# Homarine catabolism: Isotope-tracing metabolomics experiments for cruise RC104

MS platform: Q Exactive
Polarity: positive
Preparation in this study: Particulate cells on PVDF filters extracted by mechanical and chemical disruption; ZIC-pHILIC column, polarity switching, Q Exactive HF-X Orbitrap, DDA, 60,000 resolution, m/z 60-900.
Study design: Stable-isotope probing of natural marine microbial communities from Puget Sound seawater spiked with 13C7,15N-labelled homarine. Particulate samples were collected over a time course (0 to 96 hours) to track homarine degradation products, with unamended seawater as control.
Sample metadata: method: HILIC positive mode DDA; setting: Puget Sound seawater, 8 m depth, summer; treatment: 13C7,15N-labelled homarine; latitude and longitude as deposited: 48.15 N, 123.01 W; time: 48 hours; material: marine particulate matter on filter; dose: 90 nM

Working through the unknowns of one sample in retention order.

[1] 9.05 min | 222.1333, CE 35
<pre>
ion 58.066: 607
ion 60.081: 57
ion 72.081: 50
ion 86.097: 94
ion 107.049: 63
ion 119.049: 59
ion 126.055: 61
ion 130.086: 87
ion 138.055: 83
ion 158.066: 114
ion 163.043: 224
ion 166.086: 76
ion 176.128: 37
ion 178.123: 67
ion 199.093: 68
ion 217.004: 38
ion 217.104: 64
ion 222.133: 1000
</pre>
Ion formula probably C9H20NO5+. (p = 0.59) The spectrum may be mixed.
Annotated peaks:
222.133 C9H20NO5+ precursor
176.128 C8H18NO3+ (loss of CH2O2)
138.055 C7H8NO2+ (loss of C2H12O3)
130.086 C6H12NO2+ (loss of C3H8O3)
126.055 C6H8NO2+ (loss of C3H12O3)
119.049 C8H7O+
107.049 C7H7O+
86.097 C5H12N+
72.081 C4H10N+
60.081 C3H10N+
58.066 C3H8N+

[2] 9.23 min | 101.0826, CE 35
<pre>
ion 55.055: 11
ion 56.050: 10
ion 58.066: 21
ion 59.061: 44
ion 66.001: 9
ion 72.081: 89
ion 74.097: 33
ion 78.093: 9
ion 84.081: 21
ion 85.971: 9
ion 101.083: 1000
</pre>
Low-mass fragments fit 84.081 C5H10N+, 72.081 C4H10N+, 56.050 C3H6N+. Commonly read as 84.081 (lysine or pipecolate immonium), though other structures fit. No confident formula. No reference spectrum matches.

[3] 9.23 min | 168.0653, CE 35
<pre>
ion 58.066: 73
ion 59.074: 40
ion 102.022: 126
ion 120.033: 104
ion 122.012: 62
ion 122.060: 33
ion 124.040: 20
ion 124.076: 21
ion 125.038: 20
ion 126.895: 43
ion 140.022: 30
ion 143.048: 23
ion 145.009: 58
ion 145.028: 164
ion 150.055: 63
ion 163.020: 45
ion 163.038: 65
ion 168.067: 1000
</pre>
Ion formula probably C8H10NO3+. The spectrum may be mixed.

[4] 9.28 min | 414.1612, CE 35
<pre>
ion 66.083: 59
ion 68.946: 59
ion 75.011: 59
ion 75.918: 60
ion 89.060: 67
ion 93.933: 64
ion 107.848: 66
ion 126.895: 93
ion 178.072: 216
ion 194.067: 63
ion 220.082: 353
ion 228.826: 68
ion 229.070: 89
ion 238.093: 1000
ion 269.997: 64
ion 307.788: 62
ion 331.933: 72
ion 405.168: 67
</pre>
Low-mass fragments fit 89.060 C4H9O2+. No confident formula. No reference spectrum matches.

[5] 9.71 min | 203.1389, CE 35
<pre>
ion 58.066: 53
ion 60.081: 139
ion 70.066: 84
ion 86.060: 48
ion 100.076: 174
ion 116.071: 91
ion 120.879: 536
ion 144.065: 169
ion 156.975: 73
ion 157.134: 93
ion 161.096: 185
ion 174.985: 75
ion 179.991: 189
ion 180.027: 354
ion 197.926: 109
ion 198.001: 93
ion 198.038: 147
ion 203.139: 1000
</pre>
The ion is C9H19N2O3+. Another ion of the same compound would help confirm this. The spectrum may be mixed.

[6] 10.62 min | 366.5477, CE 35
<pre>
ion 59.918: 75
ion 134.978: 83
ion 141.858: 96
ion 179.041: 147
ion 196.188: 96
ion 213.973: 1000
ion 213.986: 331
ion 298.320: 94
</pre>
Likely inorganic or metal-containing ion. (p = 0.65)

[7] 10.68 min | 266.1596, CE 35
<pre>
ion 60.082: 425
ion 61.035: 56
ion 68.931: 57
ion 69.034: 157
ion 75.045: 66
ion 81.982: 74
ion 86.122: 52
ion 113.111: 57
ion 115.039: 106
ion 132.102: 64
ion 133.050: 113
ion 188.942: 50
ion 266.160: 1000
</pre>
Low-mass fragments fit 133.050 C5H9O4+, 132.102 C6H14NO2+, 75.045 C3H7O2+, 69.034 C4H5O+. No confident formula. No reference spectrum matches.

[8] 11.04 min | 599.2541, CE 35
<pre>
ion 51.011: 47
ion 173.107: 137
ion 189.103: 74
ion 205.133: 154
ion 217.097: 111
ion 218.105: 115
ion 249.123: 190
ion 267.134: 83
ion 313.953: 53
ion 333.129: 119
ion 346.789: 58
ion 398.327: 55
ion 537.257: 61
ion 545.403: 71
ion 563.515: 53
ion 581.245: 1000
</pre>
Losses from the precursor: H2O to 581.245. Low-mass fragments fit 173.107 C11H13N2+. No confident formula. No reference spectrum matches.

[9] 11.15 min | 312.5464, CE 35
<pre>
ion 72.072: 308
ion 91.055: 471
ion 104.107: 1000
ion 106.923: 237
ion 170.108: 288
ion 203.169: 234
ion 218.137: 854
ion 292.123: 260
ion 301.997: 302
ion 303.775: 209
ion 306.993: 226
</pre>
Low-mass fragments fit 104.107 C5H14NO+, 91.055 C7H7+. Commonly read as 104.107 (choline), 91.055 (benzyl or tropylium), though other structures fit. No confident formula. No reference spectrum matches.

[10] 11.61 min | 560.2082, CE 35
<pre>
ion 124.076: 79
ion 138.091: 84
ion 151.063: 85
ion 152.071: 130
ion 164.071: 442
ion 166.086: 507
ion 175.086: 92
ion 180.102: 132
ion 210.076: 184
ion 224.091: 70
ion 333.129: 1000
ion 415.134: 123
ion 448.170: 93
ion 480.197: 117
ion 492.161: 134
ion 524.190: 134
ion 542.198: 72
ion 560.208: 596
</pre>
Losses from the precursor: 2 H2O to 524.190. Low-mass fragments fit 152.071 C8H10NO2+, 138.091 C8H12NO+, 124.076 C7H10NO+. No confident formula. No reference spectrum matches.

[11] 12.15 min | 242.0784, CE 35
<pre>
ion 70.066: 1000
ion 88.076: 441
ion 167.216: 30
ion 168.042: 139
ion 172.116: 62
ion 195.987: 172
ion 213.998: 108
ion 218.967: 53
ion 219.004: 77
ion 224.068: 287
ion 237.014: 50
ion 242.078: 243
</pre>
Losses from the precursor: H2O to 224.068. Low-mass fragments fit 88.076 C4H10NO+, 70.066 C4H8N+. Commonly read as 70.066 (proline immonium), though other structures fit. No confident formula. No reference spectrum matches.

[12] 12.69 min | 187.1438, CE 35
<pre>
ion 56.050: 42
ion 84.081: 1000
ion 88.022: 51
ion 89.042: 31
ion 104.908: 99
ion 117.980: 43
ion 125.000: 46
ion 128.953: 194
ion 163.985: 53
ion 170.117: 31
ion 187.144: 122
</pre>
Ion formula probably C9H19N2O2+. (p = 0.86).
Annotated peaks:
187.144 C9H19N2O2+ precursor
84.081 C5H10N+
56.050 C3H6N+

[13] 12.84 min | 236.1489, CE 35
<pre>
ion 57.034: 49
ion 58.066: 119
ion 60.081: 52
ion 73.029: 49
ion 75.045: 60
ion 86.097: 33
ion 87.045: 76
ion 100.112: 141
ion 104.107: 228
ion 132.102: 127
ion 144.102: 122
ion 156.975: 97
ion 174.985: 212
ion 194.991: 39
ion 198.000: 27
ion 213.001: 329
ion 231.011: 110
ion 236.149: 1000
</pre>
Ion formula probably C10H22NO5+. The call may need more than this one scan. (p = 0.81).
Possible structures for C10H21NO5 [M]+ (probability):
C[N+](C)(C)C(CCOCC(O)CO)C(=O)[O-] (0.30)
none of these (0.70)
Annotated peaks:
236.149 C10H22NO5+ precursor
144.102 C7H14NO2+ (loss of C3H8O3)
132.102 C6H14NO2+
104.107 C5H14NO+
100.112 C6H14N+
87.045 C4H7O2+
86.097 C5H12N+
75.045 C3H7O2+
73.029 C3H5O2+
60.081 C3H10N+
58.066 C3H8N+
57.034 C3H5O+

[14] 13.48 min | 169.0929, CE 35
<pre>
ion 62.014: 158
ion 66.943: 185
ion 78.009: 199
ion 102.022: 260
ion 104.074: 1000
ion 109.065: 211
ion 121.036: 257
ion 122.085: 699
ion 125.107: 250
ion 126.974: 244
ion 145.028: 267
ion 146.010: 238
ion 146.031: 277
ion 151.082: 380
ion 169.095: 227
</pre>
Losses from the precursor: H2O to 151.082. No confident formula. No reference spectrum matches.

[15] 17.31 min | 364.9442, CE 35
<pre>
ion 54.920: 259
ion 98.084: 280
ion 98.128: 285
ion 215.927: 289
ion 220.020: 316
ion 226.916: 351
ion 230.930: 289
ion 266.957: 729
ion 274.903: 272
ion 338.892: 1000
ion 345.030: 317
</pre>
Likely inorganic or metal-containing ion. (p = 0.65)

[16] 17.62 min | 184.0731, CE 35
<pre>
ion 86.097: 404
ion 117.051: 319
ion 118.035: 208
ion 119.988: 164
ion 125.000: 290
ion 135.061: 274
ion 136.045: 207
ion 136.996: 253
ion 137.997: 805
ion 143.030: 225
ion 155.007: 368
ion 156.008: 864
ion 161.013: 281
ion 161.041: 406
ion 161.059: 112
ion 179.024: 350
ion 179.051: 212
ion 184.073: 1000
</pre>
Losses from the precursor: C3H9N to 125.000, H3PO4 to 86.097. Low-mass fragments fit 86.097 C5H12N+. No confident formula. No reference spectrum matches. The spectrum may be mixed.

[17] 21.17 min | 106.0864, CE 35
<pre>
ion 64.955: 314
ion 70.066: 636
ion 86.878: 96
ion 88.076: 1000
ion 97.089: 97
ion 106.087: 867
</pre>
Losses from the precursor: H2O to 88.076, 2 H2O to 70.066. Low-mass fragments fit 88.076 C4H10NO+. No confident formula. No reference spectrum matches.

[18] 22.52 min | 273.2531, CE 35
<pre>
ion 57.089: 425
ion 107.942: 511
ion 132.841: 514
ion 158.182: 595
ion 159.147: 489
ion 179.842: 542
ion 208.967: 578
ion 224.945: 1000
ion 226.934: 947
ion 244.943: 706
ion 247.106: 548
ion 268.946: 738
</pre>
Likely inorganic or metal-containing ion. A better scan would help confirm this. (p = 0.78)

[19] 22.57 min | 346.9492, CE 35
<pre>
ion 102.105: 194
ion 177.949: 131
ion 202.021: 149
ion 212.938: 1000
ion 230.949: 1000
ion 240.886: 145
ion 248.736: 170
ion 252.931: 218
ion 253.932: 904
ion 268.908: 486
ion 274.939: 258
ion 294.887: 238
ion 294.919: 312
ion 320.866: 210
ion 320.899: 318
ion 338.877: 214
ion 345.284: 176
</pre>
Likely inorganic or metal-containing ion. (p = 0.80)

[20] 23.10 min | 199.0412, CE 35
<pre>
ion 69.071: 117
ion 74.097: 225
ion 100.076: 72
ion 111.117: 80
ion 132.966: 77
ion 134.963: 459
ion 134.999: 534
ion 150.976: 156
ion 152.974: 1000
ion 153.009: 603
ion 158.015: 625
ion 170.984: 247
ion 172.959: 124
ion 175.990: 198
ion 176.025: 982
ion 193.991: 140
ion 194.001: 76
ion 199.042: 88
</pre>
Low-mass fragments fit 69.071 C5H9+. No confident formula. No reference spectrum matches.

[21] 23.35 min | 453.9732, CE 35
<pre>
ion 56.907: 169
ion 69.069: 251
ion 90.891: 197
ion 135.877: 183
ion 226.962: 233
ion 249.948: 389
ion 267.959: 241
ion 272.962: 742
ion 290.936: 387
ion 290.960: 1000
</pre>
Likely inorganic or metal-containing ion. (p = 0.80)

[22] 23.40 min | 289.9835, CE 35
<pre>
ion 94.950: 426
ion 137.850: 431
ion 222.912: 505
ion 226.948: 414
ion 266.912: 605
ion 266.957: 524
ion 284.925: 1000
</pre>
Likely inorganic or metal-containing ion. (p = 0.65)

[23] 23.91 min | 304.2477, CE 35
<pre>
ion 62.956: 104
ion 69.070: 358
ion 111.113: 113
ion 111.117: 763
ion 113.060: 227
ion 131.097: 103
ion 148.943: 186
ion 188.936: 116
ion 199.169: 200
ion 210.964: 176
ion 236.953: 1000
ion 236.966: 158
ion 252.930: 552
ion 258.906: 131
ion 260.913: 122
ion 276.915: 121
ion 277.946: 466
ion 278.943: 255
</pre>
Ion formula probably C16H34NO4+. A better scan would help confirm this. Much of the strong signal is not assigned to this ion.

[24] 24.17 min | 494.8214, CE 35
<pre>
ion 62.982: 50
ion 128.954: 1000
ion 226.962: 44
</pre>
Likely inorganic or metal-containing ion. (p = 0.65)

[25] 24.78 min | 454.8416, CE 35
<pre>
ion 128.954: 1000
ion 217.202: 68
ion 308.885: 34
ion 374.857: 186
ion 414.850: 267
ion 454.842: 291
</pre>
Likely inorganic or metal-containing ion. (p = 0.80)
